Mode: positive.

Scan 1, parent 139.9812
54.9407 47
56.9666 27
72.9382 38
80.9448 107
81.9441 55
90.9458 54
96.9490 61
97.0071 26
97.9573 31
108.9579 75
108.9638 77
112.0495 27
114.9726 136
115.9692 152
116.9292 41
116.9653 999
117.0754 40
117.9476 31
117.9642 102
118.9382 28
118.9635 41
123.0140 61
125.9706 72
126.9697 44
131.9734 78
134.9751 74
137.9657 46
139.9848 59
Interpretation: Reads as inorganic or metal-containing ion. RT = 167 s

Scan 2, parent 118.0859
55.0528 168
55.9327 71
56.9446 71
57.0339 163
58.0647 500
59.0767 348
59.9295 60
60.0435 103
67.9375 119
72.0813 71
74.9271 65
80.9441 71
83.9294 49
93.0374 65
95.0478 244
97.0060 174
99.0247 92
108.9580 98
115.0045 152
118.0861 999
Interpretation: The ion is C5H12NO2+. RT = 131 s

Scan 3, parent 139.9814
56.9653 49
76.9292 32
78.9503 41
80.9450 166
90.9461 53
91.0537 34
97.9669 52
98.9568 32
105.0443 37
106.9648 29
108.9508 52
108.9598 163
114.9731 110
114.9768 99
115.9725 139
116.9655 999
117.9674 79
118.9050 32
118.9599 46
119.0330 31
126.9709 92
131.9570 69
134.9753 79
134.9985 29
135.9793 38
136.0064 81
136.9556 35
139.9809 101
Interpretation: Reads as inorganic or metal-containing ion. RT = 141 s

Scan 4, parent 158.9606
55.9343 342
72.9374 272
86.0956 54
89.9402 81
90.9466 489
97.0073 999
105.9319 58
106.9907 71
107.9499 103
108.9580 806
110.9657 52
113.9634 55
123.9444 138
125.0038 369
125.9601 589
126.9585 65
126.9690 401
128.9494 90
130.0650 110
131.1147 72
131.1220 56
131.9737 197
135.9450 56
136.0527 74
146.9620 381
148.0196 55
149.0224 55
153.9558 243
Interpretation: Reads as inorganic or metal-containing ion. RT = 137 s

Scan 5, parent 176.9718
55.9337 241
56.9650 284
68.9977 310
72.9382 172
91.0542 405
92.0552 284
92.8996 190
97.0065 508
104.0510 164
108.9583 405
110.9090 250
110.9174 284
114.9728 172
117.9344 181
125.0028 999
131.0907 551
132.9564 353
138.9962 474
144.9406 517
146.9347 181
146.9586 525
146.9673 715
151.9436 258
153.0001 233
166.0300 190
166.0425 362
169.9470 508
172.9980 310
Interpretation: Neutral losses: HPO3 to 97.0065. Formula: undetermined. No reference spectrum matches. RT = 123 s

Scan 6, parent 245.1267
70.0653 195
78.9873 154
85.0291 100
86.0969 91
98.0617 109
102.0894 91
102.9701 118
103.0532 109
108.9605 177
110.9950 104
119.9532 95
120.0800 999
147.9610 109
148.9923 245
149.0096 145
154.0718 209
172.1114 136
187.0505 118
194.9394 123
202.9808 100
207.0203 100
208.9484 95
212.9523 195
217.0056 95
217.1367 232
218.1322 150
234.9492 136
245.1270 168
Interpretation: The ion is C14H17N2O2+. This scan alone may not settle the call. Much of the strong signal is not assigned to this ion. RT = 169 s

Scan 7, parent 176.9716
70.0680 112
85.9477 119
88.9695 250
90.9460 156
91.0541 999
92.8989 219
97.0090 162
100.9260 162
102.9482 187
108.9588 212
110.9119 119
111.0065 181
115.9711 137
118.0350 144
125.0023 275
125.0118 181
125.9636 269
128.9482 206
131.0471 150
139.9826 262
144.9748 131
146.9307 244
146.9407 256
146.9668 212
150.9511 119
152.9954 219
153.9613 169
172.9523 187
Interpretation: Reads as inorganic or metal-containing ion. RT = 158 s

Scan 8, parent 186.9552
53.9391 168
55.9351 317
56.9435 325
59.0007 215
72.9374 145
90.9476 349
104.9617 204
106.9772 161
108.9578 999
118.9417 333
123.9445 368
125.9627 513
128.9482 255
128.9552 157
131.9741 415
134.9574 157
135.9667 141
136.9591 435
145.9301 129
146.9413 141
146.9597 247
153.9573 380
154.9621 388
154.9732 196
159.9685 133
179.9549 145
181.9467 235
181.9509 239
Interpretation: Reads as inorganic or metal-containing ion. RT = 139 s

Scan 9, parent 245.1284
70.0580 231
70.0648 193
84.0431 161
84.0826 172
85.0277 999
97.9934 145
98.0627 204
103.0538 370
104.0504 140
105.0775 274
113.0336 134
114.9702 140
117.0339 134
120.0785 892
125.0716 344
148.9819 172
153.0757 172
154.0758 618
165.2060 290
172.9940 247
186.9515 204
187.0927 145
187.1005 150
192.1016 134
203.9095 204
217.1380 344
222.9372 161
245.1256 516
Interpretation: The ion is C14H17N2O2+. Much of the strong signal is not assigned to this ion. RT = 123 s

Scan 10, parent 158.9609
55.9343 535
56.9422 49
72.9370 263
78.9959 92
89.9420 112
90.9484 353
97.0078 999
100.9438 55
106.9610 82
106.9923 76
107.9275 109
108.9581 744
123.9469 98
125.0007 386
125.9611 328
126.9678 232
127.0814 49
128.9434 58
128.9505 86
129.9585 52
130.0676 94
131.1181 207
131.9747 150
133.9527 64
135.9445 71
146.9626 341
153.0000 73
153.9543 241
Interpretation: Reads as inorganic or metal-containing ion. RT = 160 s

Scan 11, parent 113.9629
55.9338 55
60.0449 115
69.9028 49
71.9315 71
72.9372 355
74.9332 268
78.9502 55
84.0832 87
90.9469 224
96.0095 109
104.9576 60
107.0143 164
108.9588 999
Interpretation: Reads as inorganic or metal-containing ion. RT = 160 s

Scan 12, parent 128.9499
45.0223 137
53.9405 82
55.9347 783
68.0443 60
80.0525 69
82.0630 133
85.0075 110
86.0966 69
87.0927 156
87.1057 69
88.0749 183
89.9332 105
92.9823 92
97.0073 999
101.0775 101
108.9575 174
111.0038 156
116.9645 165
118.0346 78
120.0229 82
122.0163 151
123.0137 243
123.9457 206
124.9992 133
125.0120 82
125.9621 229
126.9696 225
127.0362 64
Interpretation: Best ion formula, uncertain: C2H3Cl2O2+. Much of the strong signal is not assigned to this ion. RT = 144 s

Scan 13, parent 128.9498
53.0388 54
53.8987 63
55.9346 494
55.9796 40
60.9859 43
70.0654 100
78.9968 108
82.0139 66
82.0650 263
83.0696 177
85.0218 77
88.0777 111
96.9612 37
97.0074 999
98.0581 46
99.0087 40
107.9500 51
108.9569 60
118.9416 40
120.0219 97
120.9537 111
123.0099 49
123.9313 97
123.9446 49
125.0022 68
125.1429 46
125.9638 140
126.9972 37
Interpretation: Best ion formula, uncertain: C2H3Cl2O2+. This scan alone may not settle the call. Much of the strong signal is not assigned to this ion. RT = 108 s

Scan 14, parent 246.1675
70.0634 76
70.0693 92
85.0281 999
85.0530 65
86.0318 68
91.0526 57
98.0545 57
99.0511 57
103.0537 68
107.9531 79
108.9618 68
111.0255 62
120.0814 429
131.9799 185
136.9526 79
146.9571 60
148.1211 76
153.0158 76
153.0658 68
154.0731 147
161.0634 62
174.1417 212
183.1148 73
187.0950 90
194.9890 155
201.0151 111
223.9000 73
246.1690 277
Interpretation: Formula: undetermined. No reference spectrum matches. RT = 135 s

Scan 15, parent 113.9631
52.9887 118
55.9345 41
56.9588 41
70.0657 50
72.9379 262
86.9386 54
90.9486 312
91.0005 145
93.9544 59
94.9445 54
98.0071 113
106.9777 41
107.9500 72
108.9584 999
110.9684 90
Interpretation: Reads as inorganic or metal-containing ion. RT = 105 s

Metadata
Organism: Dictyotales
Mass spectrometer: UHPLC-ESI-MS qTof
Preparation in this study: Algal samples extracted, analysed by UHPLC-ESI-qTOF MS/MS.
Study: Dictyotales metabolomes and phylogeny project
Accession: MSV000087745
